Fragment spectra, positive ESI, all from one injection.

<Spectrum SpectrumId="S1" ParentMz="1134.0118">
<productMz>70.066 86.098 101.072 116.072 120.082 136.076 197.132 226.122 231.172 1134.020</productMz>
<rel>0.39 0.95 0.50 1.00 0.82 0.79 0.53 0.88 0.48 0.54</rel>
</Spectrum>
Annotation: Small ions: 116.072 C5H10NO2+, 101.072 C4H9N2O+, 86.098 C5H12N+, 70.066 C4H8N+. No formula scored well. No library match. tR 283 s.

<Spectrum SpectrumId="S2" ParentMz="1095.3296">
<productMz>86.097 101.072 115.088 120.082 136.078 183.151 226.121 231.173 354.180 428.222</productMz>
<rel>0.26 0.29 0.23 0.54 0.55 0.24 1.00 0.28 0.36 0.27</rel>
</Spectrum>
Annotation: Small ions: 115.088 C5H11N2O+, 101.072 C4H9N2O+, 86.097 C5H12N+. No formula scored well. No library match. tR 271 s.

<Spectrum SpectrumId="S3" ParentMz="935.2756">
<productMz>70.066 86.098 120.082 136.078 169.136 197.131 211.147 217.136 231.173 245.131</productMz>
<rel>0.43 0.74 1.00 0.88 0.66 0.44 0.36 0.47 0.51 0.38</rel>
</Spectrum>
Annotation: Small ions: 120.082 C8H10N+, 86.098 C5H12N+, 70.066 C4H8N+. No formula scored well. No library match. tR 280 s.

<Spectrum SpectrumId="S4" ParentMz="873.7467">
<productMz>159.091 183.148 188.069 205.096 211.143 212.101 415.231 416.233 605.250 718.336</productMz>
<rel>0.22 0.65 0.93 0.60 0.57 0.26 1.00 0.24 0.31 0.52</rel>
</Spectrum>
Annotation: No formula scored well. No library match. tR 252 s.

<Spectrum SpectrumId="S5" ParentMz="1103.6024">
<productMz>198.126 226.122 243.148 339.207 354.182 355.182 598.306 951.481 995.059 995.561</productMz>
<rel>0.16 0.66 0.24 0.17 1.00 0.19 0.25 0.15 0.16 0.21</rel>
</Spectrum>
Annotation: No formula scored well. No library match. tR 261 s.

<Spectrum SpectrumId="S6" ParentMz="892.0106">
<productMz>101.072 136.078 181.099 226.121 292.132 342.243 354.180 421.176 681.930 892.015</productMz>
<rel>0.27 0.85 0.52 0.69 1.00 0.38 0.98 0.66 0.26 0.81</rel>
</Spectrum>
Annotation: Small ions: 101.072 C4H9N2O+. No formula scored well. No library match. tR 260 s.

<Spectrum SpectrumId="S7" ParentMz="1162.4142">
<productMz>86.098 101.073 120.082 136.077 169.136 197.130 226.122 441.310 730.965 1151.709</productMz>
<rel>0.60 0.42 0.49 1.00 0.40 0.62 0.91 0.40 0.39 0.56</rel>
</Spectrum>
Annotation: Small ions: 101.073 C4H9N2O+, 86.098 C5H12N+. No formula scored well. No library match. tR 278 s.

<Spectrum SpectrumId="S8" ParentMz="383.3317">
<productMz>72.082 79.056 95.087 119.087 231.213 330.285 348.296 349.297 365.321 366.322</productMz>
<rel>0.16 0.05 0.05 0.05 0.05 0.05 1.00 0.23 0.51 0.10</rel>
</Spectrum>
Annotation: Losses from the precursor: H2O to 365.321, H2O + NH3 to 348.296. Small ions: 72.082 C4H10N+. No formula scored well. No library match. tR 294 s.

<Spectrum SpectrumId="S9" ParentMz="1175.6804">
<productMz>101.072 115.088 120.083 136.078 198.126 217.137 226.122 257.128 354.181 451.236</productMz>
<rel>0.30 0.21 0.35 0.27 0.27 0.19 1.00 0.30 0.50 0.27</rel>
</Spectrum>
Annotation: Small ions: 115.088 C5H11N2O+, 101.072 C4H9N2O+. No formula scored well. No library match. tR 270 s.

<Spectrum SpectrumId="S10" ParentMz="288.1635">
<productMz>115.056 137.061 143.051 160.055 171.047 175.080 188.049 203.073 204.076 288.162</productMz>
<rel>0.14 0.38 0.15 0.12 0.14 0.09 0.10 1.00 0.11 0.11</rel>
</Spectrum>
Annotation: Formula candidates: C14H26NO3S+ (score 0.76, explains 69%). Top candidate: [M+H]+ of C14H25NO3S. If C14H26NO3S+: fragments: 203.073 C9H15O3S+, 175.080 C8H15O2S+, 171.047 C8H11O2S+, 137.061 C8H9O2+, 115.056 C9H7+. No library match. tR 295 s.

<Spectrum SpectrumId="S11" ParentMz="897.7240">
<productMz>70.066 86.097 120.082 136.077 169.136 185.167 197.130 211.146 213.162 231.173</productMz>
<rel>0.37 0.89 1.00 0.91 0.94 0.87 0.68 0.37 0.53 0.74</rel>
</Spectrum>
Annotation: Small ions: 86.097 C5H12N+, 70.066 C4H8N+. No formula scored well. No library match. tR 278 s.

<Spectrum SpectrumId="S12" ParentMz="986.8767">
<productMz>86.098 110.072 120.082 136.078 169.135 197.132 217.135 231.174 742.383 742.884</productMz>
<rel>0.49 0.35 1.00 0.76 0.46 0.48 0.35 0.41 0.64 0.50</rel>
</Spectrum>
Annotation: Small ions: 120.082 C8H10N+, 86.098 C5H12N+. No formula scored well. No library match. tR 283 s.

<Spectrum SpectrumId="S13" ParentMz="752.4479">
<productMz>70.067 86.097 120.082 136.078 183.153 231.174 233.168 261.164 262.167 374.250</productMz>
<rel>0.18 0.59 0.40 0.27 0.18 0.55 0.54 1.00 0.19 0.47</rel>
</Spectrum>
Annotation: Small ions: 86.097 C5H12N+. No formula scored well. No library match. tR 284 s.

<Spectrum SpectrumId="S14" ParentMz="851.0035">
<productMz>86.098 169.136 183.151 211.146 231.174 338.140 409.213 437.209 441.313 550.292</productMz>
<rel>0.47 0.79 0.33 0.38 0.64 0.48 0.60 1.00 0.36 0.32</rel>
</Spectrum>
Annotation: Small ions: 86.098 C5H12N+. No formula scored well. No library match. tR 279 s.

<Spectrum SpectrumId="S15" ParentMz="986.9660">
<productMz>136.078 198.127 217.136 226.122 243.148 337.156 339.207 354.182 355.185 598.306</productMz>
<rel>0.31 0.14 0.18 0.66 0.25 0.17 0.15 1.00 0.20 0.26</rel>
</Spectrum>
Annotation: No formula scored well. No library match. tR 267 s.

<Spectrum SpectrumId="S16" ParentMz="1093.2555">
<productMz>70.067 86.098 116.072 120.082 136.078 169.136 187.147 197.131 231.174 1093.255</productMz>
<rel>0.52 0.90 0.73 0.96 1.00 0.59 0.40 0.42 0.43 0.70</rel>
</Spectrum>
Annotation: Small ions: 86.098 C5H12N+. No formula scored well. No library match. tR 285 s.

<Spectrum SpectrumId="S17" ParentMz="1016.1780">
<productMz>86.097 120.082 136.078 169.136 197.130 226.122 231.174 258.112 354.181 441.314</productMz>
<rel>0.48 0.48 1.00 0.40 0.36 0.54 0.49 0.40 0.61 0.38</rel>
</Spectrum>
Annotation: Small ions: 120.082 C8H10N+, 86.097 C5H12N+. No formula scored well. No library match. tR 268 s.

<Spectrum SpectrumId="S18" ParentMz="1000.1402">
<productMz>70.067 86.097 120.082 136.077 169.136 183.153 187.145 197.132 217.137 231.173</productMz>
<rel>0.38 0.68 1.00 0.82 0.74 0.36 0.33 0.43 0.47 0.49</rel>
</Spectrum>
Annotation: Small ions: 86.097 C5H12N+. No formula scored well. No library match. tR 285 s.

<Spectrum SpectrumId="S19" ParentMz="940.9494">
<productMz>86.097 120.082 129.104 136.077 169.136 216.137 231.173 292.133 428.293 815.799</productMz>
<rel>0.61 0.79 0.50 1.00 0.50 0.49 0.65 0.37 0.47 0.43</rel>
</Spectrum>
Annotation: Small ions: 129.104 C6H13N2O+, 86.097 C5H12N+. No formula scored well. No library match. tR 270 s.

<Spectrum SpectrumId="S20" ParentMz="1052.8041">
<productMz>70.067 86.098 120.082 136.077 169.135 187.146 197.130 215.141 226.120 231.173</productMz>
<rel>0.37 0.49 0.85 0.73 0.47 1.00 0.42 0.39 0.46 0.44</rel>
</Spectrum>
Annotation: Small ions: 136.077 C8H10NO+, 120.082 C8H10N+, 86.098 C5H12N+, 70.067 C4H8N+. No formula scored well. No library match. tR 281 s.

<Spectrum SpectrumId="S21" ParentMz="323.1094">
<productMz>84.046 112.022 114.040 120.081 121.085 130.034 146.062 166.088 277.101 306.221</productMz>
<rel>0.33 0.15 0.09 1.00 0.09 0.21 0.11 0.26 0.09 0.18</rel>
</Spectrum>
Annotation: Small ions: 120.081 C8H10N+, 84.046 C4H6NO+. No formula scored well. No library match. tR 257 s.

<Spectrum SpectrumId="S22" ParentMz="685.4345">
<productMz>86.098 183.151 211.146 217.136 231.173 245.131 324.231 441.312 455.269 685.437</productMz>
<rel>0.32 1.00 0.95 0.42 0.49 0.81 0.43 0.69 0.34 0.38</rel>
<assignment>"C5H12N+" "C10H19N2O+" "" "" "C16H23O+" "C19H17+" "" "" "C25H35N4O4+" "precursor"</assignment>
</Spectrum>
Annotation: Tentatively CCC(C)C(NC(=O)C(NC(=O)C1CCCN1C(=O)C(Cc1ccccc1)NC(=O)C1CCCN1)C(C)CC)C(=O)NC(C(=O)O)C(C)C or a related isomer (C36H56N6O7, [M+H]+). This scan alone may not settle the call. (p = 0.51). tR 257 s.
Possible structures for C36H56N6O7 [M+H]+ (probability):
CCC(C)C(NC(=O)C(NC(=O)C1CCCN1C(=O)C(Cc1ccccc1)NC(=O)C1CCCN1)C(C)CC)C(=O)NC(C(=O)O)C(C)C, p=0.13
something else, p=0.87

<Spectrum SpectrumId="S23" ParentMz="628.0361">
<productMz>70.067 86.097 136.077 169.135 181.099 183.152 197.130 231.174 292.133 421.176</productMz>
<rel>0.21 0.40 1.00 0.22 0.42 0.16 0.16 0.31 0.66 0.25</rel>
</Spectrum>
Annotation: Small ions: 86.097 C5H12N+, 70.067 C4H8N+. No formula scored well. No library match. tR 265 s.

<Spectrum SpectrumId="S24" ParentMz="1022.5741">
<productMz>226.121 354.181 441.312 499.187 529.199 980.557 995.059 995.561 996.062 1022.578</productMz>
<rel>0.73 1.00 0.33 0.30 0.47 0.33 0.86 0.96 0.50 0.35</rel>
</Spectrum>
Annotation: Losses from the precursor: HCN to 995.561, C2H2O to 980.557. No formula scored well. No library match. tR 261 s.

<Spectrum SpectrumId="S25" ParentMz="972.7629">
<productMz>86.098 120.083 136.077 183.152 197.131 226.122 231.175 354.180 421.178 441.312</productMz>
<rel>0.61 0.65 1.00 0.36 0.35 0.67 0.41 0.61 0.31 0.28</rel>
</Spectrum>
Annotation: Small ions: 86.098 C5H12N+. No formula scored well. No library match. tR 270 s.

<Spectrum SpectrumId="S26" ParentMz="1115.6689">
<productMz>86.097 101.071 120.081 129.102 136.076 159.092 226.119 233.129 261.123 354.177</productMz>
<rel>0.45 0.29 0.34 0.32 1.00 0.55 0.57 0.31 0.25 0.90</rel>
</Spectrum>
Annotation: Small ions: 101.071 C4H9N2O+, 86.097 C5H12N+. No formula scored well. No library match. tR 254 s.

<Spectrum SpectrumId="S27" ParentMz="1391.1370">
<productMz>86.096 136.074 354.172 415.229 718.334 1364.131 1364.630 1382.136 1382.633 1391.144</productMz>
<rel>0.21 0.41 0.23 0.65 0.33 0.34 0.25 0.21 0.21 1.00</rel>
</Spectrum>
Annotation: Losses from the precursor: HCN to 1364.131. Small ions: 86.096 C5H12N+. No formula scored well. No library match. tR 250 s.

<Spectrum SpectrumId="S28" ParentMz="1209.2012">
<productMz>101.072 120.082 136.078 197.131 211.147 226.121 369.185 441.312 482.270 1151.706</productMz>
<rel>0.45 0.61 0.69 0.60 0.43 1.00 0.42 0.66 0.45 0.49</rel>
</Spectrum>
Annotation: Small ions: 120.082 C8H10N+, 101.072 C4H9N2O+. No formula scored well. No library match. tR 283 s.

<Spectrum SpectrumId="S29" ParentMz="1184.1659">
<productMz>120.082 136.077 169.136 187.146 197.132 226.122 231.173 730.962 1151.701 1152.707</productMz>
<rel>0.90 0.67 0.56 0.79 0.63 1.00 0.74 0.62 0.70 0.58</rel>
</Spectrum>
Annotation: Small ions: 120.082 C8H10N+. No formula scored well. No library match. tR 281 s.

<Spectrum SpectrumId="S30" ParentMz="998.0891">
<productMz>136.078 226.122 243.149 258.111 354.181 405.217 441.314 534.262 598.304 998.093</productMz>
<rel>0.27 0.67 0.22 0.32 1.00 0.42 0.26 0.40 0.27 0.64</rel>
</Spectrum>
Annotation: No formula scored well. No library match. tR 268 s.

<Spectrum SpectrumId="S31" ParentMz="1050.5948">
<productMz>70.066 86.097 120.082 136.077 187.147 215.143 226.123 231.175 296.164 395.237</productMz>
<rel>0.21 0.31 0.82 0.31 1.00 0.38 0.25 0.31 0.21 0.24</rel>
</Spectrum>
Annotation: Small ions: 86.097 C5H12N+, 70.066 C4H8N+. No formula scored well. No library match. tR 287 s.

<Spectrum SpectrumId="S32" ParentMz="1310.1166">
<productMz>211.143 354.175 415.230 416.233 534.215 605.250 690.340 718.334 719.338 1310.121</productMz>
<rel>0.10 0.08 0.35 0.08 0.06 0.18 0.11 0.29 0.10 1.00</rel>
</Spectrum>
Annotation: No formula scored well. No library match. tR 252 s.

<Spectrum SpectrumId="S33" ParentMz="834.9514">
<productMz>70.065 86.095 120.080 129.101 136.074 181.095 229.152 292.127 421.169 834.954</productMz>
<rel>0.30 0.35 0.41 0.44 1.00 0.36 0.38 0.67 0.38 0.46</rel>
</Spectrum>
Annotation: Small ions: 86.095 C5H12N+, 70.065 C4H8N+. No formula scored well. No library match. tR 249 s.

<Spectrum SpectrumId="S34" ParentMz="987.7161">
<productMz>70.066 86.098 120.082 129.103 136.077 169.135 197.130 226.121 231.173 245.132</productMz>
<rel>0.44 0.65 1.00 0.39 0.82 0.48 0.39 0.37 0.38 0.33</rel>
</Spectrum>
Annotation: Small ions: 86.098 C5H12N+, 70.066 C4H8N+. No formula scored well. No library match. tR 280 s.

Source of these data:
Source given for the study: food metagenome
Instrument: maXis
Preparation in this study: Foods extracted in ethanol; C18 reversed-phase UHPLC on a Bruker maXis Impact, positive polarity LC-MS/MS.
Run details: extract: ethanol; method: C18 RP-UHPLC, positive mode, maXis Impact; dose: 1x dilution; material: food
Title: FOOD Project - Plate 1
